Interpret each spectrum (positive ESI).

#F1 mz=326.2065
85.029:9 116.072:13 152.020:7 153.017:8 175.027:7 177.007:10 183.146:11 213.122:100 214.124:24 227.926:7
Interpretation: Ion C16H28N3O4+, likely [M+H]+ of C16H27N3O4; structure open. Retention time: 1.4 min.
Candidates for C16H27N3O4 [M+H]+, with the chance of each: Ile-Pro-Pro, CCC(C)C(N)C(=O)N1CCCC1C(=O)N1CCCC1C(=O)O: 0.40; Leu-Pro-Pro, CC(C)CC(N)C(=O)N1CCCC1C(=O)N1CCCC1C(=O)O: 0.32; none of these: 0.28
Peaks: 213.122 C10H17N2O3+

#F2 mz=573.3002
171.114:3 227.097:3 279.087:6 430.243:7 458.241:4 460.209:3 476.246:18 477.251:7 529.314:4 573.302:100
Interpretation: Ion C26H42N6NaO7+, likely [M+Na]+ of C26H42N6O7; structure open. Another ion of the same compound would help confirm this. Retention time: 2.6 min.
Peaks: 573.302 C26H42N6NaO7+ (precursor); 476.246 C21H35N5NaO6+; 460.209 C23H30N3O7+

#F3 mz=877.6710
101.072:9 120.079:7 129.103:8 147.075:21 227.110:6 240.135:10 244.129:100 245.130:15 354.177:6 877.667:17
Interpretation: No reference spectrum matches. Formula: undetermined. Small ions: 147.075 C5H11N2O3+. Retention time: 2.9 min.

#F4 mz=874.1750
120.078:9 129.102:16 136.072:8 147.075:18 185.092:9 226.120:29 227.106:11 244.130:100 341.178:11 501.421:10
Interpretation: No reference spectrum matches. Formula: undetermined. Small ions: 147.075 C5H11N2O3+, 129.102 C6H13N2O+. Retention time: 2.9 min.

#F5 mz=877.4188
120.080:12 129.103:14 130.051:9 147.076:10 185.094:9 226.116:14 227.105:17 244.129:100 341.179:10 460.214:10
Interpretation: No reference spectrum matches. Formula: undetermined. Small ions: 147.076 C5H11N2O3+, 120.080 C8H10N+. Retention time: 2.9 min.

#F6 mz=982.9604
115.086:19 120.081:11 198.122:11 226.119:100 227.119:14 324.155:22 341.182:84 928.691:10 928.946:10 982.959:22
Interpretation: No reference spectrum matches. Formula: undetermined. Small ions: 120.081 C8H10N+, 115.086 C5H11N2O+. Retention time: 2.9 min.

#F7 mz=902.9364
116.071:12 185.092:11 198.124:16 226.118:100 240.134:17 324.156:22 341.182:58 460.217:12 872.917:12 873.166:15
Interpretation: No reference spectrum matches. Formula: undetermined. Small ions: 116.071 C5H10NO2+. Retention time: 2.9 min.

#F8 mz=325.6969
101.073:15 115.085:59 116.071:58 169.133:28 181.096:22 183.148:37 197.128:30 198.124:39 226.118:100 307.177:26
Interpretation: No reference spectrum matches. Formula: undetermined. Small ions: 116.071 C5H10NO2+, 115.085 C5H11N2O+. Retention time: 3.1 min.

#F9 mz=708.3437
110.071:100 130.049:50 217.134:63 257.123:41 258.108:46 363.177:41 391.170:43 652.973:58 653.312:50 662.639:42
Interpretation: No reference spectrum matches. Formula: undetermined. Small ions: 110.071 C5H8N3+. Retention time: 3.1 min.

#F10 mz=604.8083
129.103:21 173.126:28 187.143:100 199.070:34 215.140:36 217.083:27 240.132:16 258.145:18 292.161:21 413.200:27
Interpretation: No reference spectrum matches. Formula: undetermined. Retention time: 3.2 min.

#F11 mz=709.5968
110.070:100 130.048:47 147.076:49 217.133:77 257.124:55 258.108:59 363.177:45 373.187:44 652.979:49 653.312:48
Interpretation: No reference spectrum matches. Formula: undetermined. Small ions: 147.076 C5H11N2O3+, 110.070 C5H8N3+. Retention time: 3.2 min.

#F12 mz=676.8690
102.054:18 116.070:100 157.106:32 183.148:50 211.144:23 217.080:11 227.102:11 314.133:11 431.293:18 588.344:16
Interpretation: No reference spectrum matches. Formula: undetermined. Small ions: 116.070 C5H10NO2+, 102.054 C4H8NO2+. Retention time: 3.2 min.

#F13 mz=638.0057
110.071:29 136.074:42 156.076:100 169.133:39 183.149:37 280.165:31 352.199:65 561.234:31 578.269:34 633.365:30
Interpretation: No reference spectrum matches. Formula: undetermined. Small ions: 156.076 C6H10N3O2+. Retention time: 3.3 min.

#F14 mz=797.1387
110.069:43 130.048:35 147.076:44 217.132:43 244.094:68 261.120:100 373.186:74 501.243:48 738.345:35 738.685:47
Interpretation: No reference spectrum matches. Formula: undetermined. Small ions: 147.076 C5H11N2O3+. Retention time: 3.3 min.

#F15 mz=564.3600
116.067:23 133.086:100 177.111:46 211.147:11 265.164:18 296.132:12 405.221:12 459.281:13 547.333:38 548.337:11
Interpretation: Likely dodecaethylene glycol, OCCOCCOCCOCCOCCOCCOCCOCCOCCOCCOCCOCCO (C24H50O13, [M+NH4]+). Likely class: Organooxygen compounds. Retention time: 3.3 min.
Candidates for C24H50O13 [M+NH4]+, with the chance of each: dodecaethylene glycol, OCCOCCOCCOCCOCCOCCOCCOCCOCCOCCOCCOCCO: 0.85; none of these: 0.15
Peaks: 547.333 C24H51O13+; 296.132 C11H22NO8+; 265.164 C12H25O6+ (piece *CCOCCOCCOCCOCCOCCO); 211.147 C16H19+; 177.111 C8H17O4+ (piece *CCOCCOCCOCCO); 133.086 C6H13O3+ (piece *CCOCCOCCO)

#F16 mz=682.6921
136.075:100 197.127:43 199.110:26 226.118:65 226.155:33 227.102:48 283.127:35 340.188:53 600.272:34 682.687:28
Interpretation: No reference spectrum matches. Formula: undetermined. Retention time: 3.3 min.

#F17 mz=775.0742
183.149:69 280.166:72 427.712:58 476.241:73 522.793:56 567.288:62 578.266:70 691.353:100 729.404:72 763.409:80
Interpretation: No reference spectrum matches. Formula: undetermined. Retention time: 3.5 min.

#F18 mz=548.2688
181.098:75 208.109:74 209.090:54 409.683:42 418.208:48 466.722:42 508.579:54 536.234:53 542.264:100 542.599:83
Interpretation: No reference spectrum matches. Formula: undetermined. Retention time: 3.5 min.

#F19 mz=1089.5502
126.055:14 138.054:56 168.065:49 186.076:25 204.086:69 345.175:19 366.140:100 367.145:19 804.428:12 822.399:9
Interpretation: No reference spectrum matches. Formula: undetermined. Small ions: 168.065 C8H10NO3+, 126.055 C6H8NO2+. Retention time: 3.5 min.

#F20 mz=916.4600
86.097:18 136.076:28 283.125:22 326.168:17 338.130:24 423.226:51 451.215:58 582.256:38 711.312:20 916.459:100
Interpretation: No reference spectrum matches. Formula: undetermined. Retention time: 3.5 min.

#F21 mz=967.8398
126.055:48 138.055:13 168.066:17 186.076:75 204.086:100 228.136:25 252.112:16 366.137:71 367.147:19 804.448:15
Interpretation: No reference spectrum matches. Formula: undetermined. Small ions: 138.055 C7H8NO2+, 126.055 C6H8NO2+. Retention time: 3.5 min.

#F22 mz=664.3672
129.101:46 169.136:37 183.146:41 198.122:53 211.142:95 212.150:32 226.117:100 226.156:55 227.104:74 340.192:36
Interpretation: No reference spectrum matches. Formula: undetermined. Retention time: 3.6 min.

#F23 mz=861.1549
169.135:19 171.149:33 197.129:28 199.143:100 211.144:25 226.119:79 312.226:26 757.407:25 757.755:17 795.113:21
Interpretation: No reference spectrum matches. Formula: undetermined. Small ions: 171.149 C9H19N2O+. Retention time: 3.6 min.

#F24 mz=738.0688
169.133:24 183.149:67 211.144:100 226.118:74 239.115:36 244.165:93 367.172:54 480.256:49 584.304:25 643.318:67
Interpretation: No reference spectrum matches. Formula: undetermined. Small ions: 169.133 C9H17N2O+. Retention time: 3.6 min.

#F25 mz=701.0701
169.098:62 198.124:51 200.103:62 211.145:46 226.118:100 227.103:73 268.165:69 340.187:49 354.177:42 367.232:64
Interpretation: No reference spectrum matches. Formula: undetermined. Retention time: 3.8 min.

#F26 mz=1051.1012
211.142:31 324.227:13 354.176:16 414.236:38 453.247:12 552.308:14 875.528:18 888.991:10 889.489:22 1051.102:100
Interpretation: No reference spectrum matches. Formula: undetermined. Retention time: 3.8 min.

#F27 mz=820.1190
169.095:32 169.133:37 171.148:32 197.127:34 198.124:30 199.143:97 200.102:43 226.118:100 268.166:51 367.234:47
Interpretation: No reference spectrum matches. Formula: undetermined. Small ions: 169.133 C9H17N2O+. Retention time: 3.8 min.

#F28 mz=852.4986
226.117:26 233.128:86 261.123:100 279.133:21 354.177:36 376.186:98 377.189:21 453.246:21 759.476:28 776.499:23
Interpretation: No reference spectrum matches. Formula: undetermined. Retention time: 3.8 min.

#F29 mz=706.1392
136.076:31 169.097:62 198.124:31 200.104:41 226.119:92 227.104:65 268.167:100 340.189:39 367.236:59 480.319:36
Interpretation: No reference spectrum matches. Formula: undetermined. Retention time: 3.9 min.

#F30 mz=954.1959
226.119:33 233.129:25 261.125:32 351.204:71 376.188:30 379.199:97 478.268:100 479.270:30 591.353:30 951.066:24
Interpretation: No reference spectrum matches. Formula: undetermined. Retention time: 3.9 min.

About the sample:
Species: Homo sapiens
MS platform: maXis
Sample metadata: clinical group: healthy; material: breast milk; extract: methanol-water (4:1); method: positive ESI, C18 RP-UPLC, maXis Impact, 10 uL injection
